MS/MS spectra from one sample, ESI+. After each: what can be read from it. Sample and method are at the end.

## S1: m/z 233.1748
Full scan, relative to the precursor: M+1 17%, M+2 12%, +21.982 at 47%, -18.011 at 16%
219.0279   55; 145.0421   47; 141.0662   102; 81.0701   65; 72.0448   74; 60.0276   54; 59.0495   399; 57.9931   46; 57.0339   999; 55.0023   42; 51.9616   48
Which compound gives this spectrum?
Best ion formula, uncertain: C12H25O4+. A better scan would help confirm this. Confidence 0.90. It comes off at 7.4 min. Collision energy 35.
Peaks:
  81.0701: C6H9+ (loss of C6H16O4)
  59.0495: C3H7O+ (loss of C9H18O3)
  57.0339: C3H5O+ (loss of C9H20O3)

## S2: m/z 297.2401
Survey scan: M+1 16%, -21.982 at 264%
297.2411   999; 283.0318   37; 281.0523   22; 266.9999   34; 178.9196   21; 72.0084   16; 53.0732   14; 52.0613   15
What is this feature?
Reads as siloxane background ion. A better scan would help confirm this. Confidence 0.93. It comes off at 7.3 min. Collision energy 35.

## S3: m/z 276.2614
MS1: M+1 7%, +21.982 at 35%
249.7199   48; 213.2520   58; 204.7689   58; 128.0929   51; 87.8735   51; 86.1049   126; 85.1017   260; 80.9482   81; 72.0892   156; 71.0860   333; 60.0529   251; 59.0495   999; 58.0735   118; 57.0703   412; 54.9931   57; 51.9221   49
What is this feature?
Likely formula C16H34O3 ([M+H]+, ion C16H35O3+). What was isolated is the M+1 isotope of that ion. Confidence 0.92. It comes off at 7.4 min. Collision energy 35.

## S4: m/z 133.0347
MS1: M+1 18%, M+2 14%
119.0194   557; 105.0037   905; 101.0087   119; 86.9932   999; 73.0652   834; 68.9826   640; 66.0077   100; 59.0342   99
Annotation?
Reads as magnesium adduct ion (MgC3H9O4+). Confidence 0.97. It comes off at 7.4 min. Collision energy 35.

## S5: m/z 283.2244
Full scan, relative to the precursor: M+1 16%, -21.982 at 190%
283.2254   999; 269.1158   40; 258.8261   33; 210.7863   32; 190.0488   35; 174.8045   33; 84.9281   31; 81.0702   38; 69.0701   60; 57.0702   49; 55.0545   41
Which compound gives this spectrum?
Ion formula C15H32NaO3+; adduct and structure open. Another ion of the same compound would help confirm this. It comes off at 7.3 min. Collision energy 35.

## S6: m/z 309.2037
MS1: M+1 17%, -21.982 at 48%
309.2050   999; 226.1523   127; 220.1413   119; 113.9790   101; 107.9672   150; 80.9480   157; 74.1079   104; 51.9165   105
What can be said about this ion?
Ion formula C16H30NaO4+; adduct and structure open. Another ion of the same compound would help confirm this. It comes off at 7.3 min. Collision energy 35.

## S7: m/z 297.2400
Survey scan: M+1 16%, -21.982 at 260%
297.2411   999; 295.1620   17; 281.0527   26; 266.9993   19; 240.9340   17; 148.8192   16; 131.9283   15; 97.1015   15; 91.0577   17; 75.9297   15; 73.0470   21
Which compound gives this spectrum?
Reads as siloxane background ion. A better scan would help confirm this. Confidence 0.93. It comes off at 7.4 min. Collision energy 35.

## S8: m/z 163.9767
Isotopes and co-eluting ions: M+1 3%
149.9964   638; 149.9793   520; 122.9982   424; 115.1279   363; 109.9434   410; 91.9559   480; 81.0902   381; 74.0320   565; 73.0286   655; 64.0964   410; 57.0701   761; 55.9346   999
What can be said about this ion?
Reads as iron adduct ion (FeC3H8O4+). A better scan would help confirm this. Confidence 0.83. It comes off at 7.3 min. Collision energy 35.

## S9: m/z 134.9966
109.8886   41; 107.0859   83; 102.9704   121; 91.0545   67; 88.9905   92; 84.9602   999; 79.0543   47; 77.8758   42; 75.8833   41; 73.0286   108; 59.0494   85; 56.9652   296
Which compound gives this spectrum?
Reads as calcium adduct ion (CaC2H7O4+). Confidence 0.78. The spectrum may be mixed. It comes off at 7.3 min. Collision energy 35.

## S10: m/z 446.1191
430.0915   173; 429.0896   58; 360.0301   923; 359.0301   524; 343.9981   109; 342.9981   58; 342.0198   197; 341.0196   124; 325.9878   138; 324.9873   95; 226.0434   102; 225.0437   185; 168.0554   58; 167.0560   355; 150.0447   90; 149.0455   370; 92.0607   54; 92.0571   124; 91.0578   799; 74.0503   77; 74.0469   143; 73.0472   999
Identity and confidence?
Reads as siloxane background ion. Confidence 0.95. It comes off at 7.4 min. Collision energy 35.

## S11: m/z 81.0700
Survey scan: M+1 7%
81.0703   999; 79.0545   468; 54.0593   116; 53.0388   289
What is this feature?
Best ion formula, uncertain: C6H9+. Possibly formed in the source. It comes off at 7.4 min. Collision energy 35.

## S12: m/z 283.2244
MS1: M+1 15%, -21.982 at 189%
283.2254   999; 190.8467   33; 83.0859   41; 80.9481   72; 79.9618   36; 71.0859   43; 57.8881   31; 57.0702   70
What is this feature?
Ion formula C15H32NaO3+; adduct and structure open. Another ion of the same compound would help confirm this. It comes off at 7.4 min. Collision energy 35.

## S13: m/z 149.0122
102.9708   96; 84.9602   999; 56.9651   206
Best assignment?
Reads as calcium adduct ion (CaC3H9O4+). Confidence 0.96. The spectrum may be mixed. It comes off at 7.4 min. Collision energy 35.

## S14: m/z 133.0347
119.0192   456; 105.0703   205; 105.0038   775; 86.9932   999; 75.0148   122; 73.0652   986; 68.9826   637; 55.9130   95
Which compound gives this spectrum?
Reads as magnesium adduct ion (MgC3H9O4+). Confidence 0.97. The spectrum may be mixed. It comes off at 7.3 min. Collision energy 35.

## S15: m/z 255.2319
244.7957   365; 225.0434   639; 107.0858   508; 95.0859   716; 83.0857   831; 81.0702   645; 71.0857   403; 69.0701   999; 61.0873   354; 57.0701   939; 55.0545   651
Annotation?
A weak lead: FA 16:1, C16H30O2, [M+H]+. A better scan would help confirm this. Confidence 0.53. The spectrum may be mixed. It comes off at 7.3 min. Collision energy 35.
Peaks:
  107.0858: C8H11+ (loss of C8H20O2)
  95.0859: C7H11+ (loss of C9H20O2)
  83.0857: C6H11+ (loss of C10H20O2)
  81.0702: C6H9+ (loss of C10H22O2)
  71.0857: C5H11+ (loss of C11H20O2)
  69.0701: C5H9+ (loss of C11H22O2)
  57.0701: C4H9+ (loss of C12H22O2)
  55.0545: C4H7+

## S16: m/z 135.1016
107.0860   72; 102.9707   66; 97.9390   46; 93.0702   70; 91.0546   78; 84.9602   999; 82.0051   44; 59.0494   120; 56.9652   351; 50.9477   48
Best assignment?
Best ion formula, uncertain: C6H15O3+. Much of the strong signal is not assigned to this ion. The spectrum may be mixed. It comes off at 7.4 min. Collision energy 35.

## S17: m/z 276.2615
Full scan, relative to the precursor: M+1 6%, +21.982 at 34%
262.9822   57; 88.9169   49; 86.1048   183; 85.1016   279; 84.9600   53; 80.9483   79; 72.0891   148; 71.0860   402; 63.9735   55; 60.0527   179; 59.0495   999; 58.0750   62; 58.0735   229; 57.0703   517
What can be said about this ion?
Likely formula C16H34O3 ([M+H]+, ion C16H35O3+). What was isolated is the M+1 isotope of that ion. Confidence 0.92. It comes off at 7.3 min. Collision energy 35.

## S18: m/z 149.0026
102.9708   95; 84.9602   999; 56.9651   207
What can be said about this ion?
Reads as calcium adduct ion (CaC5H5N2O+). Confidence 0.70. The spectrum may be mixed. It comes off at 7.3 min. Collision energy 35.

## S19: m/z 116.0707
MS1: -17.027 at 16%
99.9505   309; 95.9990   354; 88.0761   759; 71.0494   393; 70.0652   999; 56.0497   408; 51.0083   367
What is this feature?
Likely formula C5H9NO2 ([M+H]+, ion C5H10NO2+). Confidence 0.80. It comes off at 7.4 min. Collision energy 35.
Peaks:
  88.0761: C4H10NO+ (loss of CO)
  71.0494: C4H7O+ (loss of CH3NO)
  70.0652: C4H8N+ (loss of CH2O2)
  56.0497: C3H6N+ (loss of C2H4O2)

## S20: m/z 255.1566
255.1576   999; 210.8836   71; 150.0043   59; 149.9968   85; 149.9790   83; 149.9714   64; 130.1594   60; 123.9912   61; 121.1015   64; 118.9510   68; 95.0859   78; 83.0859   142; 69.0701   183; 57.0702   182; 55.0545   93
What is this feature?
Best ion formula, uncertain: C12H24NaO4+. Another ion of the same compound would help confirm this. Confidence 0.76. The spectrum may be mixed. It comes off at 7.4 min. Collision energy 35.
Peaks:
  255.1576: C12H24NaO4+ precursor
  121.1015: C9H13+ (loss of C3H11NaO4)
  95.0859: C7H11+ (loss of C5H13NaO4)
  83.0859: C6H11+ (loss of C6H13NaO4)
  69.0701: C5H9+ (loss of C7H15NaO4)
  57.0702: C4H9+ (loss of C8H15NaO4)
  55.0545: C4H7+

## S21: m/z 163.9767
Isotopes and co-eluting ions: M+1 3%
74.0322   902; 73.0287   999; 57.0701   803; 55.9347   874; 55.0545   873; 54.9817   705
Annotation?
Reads as iron adduct ion (FeC3H8O4+). A better scan would help confirm this. Confidence 0.83. It comes off at 7.4 min. Collision energy 35.

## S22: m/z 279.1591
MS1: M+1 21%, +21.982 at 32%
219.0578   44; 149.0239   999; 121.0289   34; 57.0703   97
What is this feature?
[M+H]+ of C16H22O4; probably Dibutyl phthalate, CCCCOC(=O)c1ccccc1C(=O)OCCCC or a near isomer. Confidence 0.82. It comes off at 7.4 min. Collision energy 35.
Structure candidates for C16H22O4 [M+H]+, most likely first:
  Dibutyl phthalate, CCCCOC(=O)c1ccccc1C(=O)OCCCC: 0.82
  Diisobutyl phthalate, CC(C)COC(=O)c1ccccc1C(=O)OCC(C)C: 0.06
  other: 0.12
Peaks:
  149.0239: C8H5O3+ (loss of C8H18O)
  57.0703: C4H9+

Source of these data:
Source: Vibrio cholerae
Acquired on: Thermo Fusion Orbitrap
This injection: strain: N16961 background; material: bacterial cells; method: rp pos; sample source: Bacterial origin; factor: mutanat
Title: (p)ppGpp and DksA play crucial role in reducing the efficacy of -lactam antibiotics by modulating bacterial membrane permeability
